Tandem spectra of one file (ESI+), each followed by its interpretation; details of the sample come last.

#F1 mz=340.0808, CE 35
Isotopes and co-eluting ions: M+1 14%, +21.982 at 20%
322.071 = 43.6% "C10H16N3O7S+ (H2O lost)", 322.018 = 22.1%, 265.049 = 20.5% "C8H13N2O6S+ (C2H5NO2 lost)", 262.944 = 52.8%, 256.093 = 30.9% "C10H14N3O5+ (H4O3S lost)", 236.929 = 34.9%, 211.039 = 57.6% "C5H11N2O5S+", 199.072 = 24.1% "C8H11N2O4+", 193.028 = 66.8% "C5H9N2O4S+", 181.061 = 65.3% "C8H9N2O3+", 155.082 = 38.1% "C7H11N2O2+", 153.066 = 24.1% "C7H9N2O2+", 131.045 = 100.0% "C4H7N2O3+", 130.050 = 34.9% "C5H8NO3+", 113.034 = 26.3% "C4H5N2O2+", 86.097 = 19.6% "C5H12N+", 85.040 = 51.3% "C3H5N2O+", 84.044 = 45.6% "C4H6NO+"
Assignment: Likely NC(CCC(=O)NC(CS(=O)O)C(=O)NCC(=O)O)C(=O)O or a close isomer (C10H17N3O8S, [M+H]+). Likely class: Carboxylic acids and derivatives. Confidence 0.72. RT 9.4 min.
Structure candidates for C10H17N3O8S [M+H]+, most likely first: NC(CCC(=O)NC(CS(=O)O)C(=O)NCC(=O)O)C(=O)O: 0.72 | other: 0.28

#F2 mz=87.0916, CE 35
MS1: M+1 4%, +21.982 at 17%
87.092 = 100.0% "C4H11N2+ precursor", 85.076 = 2.8%, 78.877 = 1.7%, 72.893 = 1.7%, 70.065 = 6.8% "C4H8N+ (NH3 lost)", 59.070 = 1.6%, 59.060 = 4.9% "C2H7N2+ (C2H4 lost)", 58.065 = 2.0% "C3H8N+ (CH3N lost)", 54.028 = 2.0%, 53.949 = 1.8%, 50.058 = 2.0%
Assignment: C4H11N2+; most likely C4H10N2 as [M+H]+. No structure assigned. A better scan would help confirm this. Confidence 0.78. RT 9.8 min.
Structure candidates, most likely first: 2-methylcyclopropane-1,1-diamine, CC1CC1(N)N as [M+H]+: 0.37 | (3-methylaziridin-2-yl)methanamine, CC1NC1CN as [M+H]+: 0.05 | 1-methylazetidin-1-ium-1-amine, C[N+]1(N)CCC1 as [M]+: 0.05 | other: 0.53

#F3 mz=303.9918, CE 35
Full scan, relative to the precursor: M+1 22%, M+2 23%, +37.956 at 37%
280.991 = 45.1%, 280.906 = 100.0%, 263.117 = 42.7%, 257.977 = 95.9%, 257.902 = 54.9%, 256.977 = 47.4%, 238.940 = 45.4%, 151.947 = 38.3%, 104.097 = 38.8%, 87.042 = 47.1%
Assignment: Reads as inorganic or metal-containing ion. Confidence 0.65. RT 9.8 min.

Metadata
Organism: Homo sapiens
Instrument: Thermo Orbitrap Fusion Lumos Tribrid
Method: HILIC positive mode
Material: pre-infusion CD19 CAR-T cells
Clinical group: leukemia
Run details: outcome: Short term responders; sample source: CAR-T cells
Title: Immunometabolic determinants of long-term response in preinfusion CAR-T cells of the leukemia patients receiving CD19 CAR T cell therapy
